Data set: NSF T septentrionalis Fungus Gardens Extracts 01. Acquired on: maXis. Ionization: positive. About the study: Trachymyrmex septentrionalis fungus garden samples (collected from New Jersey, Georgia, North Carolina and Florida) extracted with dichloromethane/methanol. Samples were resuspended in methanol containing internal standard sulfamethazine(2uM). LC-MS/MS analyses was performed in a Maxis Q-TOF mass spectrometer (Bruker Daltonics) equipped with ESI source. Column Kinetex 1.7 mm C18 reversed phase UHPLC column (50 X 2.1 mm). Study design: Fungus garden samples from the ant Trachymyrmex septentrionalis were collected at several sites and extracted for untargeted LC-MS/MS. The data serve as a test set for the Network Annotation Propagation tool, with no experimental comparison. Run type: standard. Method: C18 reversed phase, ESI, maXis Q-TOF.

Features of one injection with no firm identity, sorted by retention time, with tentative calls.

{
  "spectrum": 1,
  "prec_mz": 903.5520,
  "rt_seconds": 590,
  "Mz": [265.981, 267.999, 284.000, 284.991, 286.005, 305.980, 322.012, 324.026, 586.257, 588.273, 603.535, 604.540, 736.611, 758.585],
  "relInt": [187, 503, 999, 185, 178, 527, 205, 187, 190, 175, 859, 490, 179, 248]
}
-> Ion formula probably C55H73N4O7+. The selected precursor is its M+2 isotope peak.

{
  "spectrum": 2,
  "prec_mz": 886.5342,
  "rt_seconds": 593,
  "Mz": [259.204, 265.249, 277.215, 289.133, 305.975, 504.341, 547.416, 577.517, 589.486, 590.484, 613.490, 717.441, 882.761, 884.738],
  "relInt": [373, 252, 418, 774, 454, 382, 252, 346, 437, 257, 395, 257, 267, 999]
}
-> Ion formula probably C55H72N3O7+. Another ion of the same compound would help confirm this.
Annotated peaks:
  717.441 = C47H59NO5+•
  589.486 = C40H63NO2+•
  504.341 = C28H46N3O5+
  289.133 = C19H17N2O+
  259.204 = C18H27O+

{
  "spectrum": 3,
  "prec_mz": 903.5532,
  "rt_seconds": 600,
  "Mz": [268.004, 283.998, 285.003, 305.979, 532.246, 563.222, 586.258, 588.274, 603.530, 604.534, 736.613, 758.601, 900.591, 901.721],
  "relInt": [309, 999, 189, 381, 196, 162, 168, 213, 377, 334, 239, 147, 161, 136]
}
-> Ion formula probably C55H73N4O7+. The selected precursor is its M+2 isotope peak.

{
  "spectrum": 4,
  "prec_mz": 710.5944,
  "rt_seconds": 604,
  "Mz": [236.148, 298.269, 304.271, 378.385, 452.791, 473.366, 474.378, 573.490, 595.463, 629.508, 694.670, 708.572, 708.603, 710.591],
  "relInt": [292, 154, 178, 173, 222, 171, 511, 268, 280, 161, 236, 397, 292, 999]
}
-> Ion formula probably C42H80NO7+. A better scan would help confirm this.

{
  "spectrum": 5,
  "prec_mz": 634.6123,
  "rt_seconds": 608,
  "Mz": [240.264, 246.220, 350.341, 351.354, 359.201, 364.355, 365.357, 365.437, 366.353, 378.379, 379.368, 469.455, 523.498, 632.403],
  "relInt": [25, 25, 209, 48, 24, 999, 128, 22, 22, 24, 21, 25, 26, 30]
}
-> Tentatively the lipid Cer 41:2;O2 (C41H79NO3, [M+H]+). A better scan would help confirm this.
Annotated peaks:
  364.355 = C24H46NO+
  350.341 = C23H44NO+

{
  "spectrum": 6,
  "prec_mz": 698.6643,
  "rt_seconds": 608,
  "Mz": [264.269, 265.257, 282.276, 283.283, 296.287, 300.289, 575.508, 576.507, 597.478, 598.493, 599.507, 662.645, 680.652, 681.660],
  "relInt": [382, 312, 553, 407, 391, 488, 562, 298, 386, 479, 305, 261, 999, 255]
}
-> Probably Cer 43:0;O4, C43H87NO5, as [M+H]+. Some main peaks are unassigned, so the spectrum may be mixed.

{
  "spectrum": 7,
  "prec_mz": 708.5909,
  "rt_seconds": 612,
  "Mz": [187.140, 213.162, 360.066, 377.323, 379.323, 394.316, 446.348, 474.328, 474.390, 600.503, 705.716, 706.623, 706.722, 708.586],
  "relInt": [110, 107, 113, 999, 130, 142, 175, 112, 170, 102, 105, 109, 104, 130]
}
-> Composition C46H78NO4+; not identified further. A better scan would help confirm this.

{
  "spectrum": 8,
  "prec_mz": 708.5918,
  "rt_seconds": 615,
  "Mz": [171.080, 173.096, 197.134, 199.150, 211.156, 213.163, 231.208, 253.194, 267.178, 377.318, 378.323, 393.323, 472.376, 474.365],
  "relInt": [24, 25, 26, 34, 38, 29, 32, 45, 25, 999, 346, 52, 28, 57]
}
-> Ion formula probably C46H78NO4+. A better scan would help confirm this.

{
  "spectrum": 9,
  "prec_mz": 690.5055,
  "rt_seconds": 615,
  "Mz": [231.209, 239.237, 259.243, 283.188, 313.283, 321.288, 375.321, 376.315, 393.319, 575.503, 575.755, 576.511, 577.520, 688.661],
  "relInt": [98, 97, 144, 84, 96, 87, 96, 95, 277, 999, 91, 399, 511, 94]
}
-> Ion formula probably C37H73NO8P+. Likely class: Glycerophospholipids.
Annotated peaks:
  576.511 = C33H71NO4P+
  239.237 = C16H31O+

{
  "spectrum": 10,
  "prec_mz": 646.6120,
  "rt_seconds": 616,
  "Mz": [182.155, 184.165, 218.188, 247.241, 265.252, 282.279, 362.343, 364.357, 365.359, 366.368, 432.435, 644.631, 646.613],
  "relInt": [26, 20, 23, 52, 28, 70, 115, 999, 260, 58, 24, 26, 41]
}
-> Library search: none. Ranked ion formulas (unconfirmed): C42H80NO3+ 0.60. Top candidate: [M+H]+ of C42H79NO3. Assuming C42H80NO3+: assigned ions: 364.357 C24H46NO+, 282.279 C18H36NO+, 247.241 C18H31+.

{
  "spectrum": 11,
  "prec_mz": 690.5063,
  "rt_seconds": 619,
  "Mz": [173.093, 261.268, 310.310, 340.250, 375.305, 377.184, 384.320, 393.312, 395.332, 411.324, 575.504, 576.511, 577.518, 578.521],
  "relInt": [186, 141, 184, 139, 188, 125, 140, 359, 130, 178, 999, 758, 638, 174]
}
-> Ion formula probably C37H73NO8P+. Likely class: Glycerophospholipids.
Annotated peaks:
  576.511 = C33H71NO4P+
  411.324 = C21H48O5P+
  393.312 = C21H46O4P+
  375.305 = C28H39+
  310.310 = C20H40NO+

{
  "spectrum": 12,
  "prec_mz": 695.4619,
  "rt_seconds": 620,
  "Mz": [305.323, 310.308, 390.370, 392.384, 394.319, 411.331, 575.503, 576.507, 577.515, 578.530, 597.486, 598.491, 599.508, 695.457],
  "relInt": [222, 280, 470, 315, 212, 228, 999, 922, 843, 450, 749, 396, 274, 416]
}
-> Probably PA 34:2, C37H69O8P, as [M+Na]+.

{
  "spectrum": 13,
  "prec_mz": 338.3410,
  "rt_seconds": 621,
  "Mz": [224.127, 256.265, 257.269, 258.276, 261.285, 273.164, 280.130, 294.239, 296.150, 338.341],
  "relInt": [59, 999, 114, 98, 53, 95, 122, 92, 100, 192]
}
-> Composition C22H44NO+; not identified further. A better scan would help confirm this.

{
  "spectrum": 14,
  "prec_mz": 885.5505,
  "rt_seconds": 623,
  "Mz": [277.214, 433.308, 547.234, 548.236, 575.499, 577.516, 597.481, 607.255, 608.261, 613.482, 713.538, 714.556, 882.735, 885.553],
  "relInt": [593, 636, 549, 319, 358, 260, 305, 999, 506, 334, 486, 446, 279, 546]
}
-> C55H73N4O6+; most likely C55H72N4O6 as [M+H]+. No structure assigned. Likely class: Tetrapyrroles and derivatives.
Annotated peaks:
  885.553 = C55H73N4O6+ (precursor)
  714.556 = C49H70N4+•
  608.261 = C35H36N4O6+•
  607.255 = C35H35N4O6+
  547.234 = C33H31N4O4+
  277.214 = C16H27N3O+•
Candidates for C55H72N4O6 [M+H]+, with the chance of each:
  Pheophytin-b, C=Cc1c(C)c2cc3nc(c4c5[nH]c(cc6nc(cc1[nH]2)C(C=O)=C6CC)c(C)c5C(=O)C4C(=O)OC)C(CCC(=O)OCC=C(C)CCCC(C)CCCC(C)CCCC(C)C)C3C (0.29)
  C=CC1=C(C)c2cc3[nH]c(c4c5nc(cc6[nH]c(cc1n2)c(C=O)c6CC)C(C)=C5C(=O)C4C(=O)OC)C(CCC(=O)OCC=C(C)CCCC(C)CCCC(C)CCCC(C)C)C3C (0.10)
  CCC1=C(C)c2cc3[nH]c(cc4nc(c5c6[nH]c(cc1n2)c(C)c6C(O)=C5C(=O)OC)C(CCC(=O)OCC=C(C)CCCC(C)CCCC(C)CCCC(C)C)=C4C)c(C)c3C(C)=O (0.04)
  C=Cc1c(C=O)c2cc3nc(c4c5[nH]c(cc6nc(cc1[nH]2)C(C)=C6CC)c(C)c5C(=O)C4C(=O)OC)C(CCC(=O)OCC=C(C)CCCC(C)CCCC(C)CCCC(C)C)C3C (0.04)
  CCC1=C(C)c2cc3[nH]c(cc4nc(c5c6[nH]c(cc1n2)c(C)c6C(=O)C=5C(=O)OC)C(CCC(=O)OCC=C(C)CCCC(C)CCCC(C)CCCC(C)C)=C4C)c(C)c3=C(C)O (0.04)
  none of these (0.49)

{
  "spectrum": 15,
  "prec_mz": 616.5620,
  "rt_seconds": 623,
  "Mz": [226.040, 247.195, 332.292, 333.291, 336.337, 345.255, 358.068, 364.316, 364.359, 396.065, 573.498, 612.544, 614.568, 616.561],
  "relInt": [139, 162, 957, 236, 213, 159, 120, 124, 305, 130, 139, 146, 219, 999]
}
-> Composition C38H75NNaO3+; not identified further. Another ion of the same compound would help confirm this.

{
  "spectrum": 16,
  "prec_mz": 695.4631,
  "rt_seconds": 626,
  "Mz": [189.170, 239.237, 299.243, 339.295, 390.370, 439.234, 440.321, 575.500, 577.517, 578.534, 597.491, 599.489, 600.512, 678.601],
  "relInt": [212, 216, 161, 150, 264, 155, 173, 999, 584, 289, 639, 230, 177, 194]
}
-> Ion formula probably C37H69NaO8P+. A better scan would help confirm this.

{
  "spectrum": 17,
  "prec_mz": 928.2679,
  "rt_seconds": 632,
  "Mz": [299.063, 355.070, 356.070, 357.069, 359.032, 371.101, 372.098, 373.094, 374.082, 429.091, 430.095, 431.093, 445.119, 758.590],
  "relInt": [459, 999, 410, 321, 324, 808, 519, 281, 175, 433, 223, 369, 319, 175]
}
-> Likely siloxane background ion. A better scan would help confirm this.

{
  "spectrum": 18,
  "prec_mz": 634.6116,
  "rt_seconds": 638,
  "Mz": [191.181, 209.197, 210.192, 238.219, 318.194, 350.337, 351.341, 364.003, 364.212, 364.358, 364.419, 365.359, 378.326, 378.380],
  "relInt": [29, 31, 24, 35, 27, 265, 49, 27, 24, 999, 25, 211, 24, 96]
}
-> Probably Cer 41:2;O2, C41H79NO3, as [M+H]+. A better scan would help confirm this.
Annotated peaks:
  364.358 = C24H46NO+

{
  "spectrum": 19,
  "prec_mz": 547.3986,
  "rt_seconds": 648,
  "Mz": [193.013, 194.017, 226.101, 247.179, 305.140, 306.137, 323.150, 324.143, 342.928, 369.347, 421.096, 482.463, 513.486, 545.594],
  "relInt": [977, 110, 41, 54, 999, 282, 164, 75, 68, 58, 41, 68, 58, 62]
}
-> Composition C33H55O6+; not identified further. A better scan would help confirm this.

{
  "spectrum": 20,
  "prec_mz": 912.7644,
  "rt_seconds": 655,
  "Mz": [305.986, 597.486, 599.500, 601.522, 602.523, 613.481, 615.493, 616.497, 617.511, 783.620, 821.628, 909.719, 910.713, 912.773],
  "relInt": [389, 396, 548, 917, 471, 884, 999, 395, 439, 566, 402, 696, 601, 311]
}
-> Composition C55H103NNaO7+; not identified further. Another ion of the same compound would help confirm this.

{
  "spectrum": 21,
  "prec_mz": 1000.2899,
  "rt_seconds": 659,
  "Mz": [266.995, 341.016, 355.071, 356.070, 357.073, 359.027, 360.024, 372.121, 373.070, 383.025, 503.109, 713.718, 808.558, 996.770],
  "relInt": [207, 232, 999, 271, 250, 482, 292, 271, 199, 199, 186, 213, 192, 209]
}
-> Likely siloxane background ion. A better scan would help confirm this.

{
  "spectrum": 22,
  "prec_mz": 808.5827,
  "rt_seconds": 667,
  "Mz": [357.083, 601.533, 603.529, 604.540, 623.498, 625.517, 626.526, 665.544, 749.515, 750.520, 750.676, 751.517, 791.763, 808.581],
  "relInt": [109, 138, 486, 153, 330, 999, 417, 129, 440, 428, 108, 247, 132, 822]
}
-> C44H84NNaO8P+; most likely C44H84NO8P as [M+Na]+. No structure assigned. Likely class: Glycerophospholipids.
Annotated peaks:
  808.581 = C44H84NNaO8P+ (precursor)
  603.529 = C37H72NaO4+

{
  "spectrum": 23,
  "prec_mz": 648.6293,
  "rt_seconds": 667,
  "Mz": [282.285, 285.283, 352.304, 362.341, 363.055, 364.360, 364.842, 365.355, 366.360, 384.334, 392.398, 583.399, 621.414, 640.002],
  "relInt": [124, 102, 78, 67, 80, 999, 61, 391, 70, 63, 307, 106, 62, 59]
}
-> Ion formula probably C42H82NO3+. A better scan would help confirm this.

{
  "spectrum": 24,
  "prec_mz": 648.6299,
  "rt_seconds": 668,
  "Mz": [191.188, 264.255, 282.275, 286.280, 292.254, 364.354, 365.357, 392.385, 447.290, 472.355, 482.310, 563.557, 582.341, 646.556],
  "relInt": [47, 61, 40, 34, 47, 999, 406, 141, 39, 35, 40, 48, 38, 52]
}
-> Ion formula probably C42H82NO3+. A better scan would help confirm this.

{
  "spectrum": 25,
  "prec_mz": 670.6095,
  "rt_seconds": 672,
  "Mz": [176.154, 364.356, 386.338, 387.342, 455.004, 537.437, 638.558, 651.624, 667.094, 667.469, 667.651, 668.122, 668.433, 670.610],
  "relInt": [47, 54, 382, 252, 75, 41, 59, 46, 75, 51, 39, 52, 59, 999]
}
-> Ion formula probably C42H81NNaO3+. Another ion of the same compound would help confirm this.

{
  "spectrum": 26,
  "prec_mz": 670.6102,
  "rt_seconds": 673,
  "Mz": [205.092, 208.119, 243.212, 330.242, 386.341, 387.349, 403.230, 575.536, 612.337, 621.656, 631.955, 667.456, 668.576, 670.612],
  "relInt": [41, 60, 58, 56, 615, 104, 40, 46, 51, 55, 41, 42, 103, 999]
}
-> Ion formula probably C42H81NNaO3+. Another ion of the same compound would help confirm this.
Annotated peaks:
  670.612 = C42H81NNaO3+ (precursor)
  575.536 = C36H72NaO3+ loss of C6H9N
  386.341 = C24H45NNaO+

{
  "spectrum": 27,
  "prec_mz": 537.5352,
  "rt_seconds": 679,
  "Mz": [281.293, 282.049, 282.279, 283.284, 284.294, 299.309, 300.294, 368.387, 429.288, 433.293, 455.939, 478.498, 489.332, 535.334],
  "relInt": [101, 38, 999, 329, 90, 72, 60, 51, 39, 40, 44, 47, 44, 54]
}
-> [M+H]+ of C34H68N2O2; a weak lead is N-[2-(hexadecanoylamino)ethyl]hexadecanamide, CCCCCCCCCCCCCCCC(=O)NCCNC(=O)CCCCCCCCCCCCCCC or something close to it. A better scan would help confirm this.
Annotated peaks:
  478.498 = C32H64NO+ loss of C2H5NO
  368.387 = C24H50NO+
  284.294 = C18H38NO+
  282.279 = C18H36NO+
Candidates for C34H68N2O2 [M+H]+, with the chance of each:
  N-[2-(hexadecanoylamino)ethyl]hexadecanamide, CCCCCCCCCCCCCCCC(=O)NCCNC(=O)CCCCCCCCCCCCCCC (0.70)
  none of these (0.30)

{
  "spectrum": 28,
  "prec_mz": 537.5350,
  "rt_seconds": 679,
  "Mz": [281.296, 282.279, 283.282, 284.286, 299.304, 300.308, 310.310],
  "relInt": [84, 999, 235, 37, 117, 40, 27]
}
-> [M+H]+ of C34H68N2O2; a weak lead is N-[2-(hexadecanoylamino)ethyl]hexadecanamide, CCCCCCCCCCCCCCCC(=O)NCCNC(=O)CCCCCCCCCCCCCCC or something close to it. A better scan would help confirm this.
Annotated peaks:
  282.279 = C18H36NO+
  281.296 = C18H37N2+
Candidates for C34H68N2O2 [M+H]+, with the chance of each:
  N-[2-(hexadecanoylamino)ethyl]hexadecanamide, CCCCCCCCCCCCCCCC(=O)NCCNC(=O)CCCCCCCCCCCCCCC (0.70)
  none of these (0.30)

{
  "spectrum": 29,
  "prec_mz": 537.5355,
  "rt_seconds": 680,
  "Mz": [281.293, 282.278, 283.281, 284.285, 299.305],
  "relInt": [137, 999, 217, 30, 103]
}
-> [M+H]+ of C34H68N2O2; a weak lead is N-[2-(hexadecanoylamino)ethyl]hexadecanamide, CCCCCCCCCCCCCCCC(=O)NCCNC(=O)CCCCCCCCCCCCCCC or something close to it. A better scan would help confirm this.
Annotated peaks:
  299.305 = C18H39N2O+
  282.278 = C18H36NO+
Candidates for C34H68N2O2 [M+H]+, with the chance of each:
  N-[2-(hexadecanoylamino)ethyl]hexadecanamide, CCCCCCCCCCCCCCCC(=O)NCCNC(=O)CCCCCCCCCCCCCCC (0.70)
  none of these (0.30)
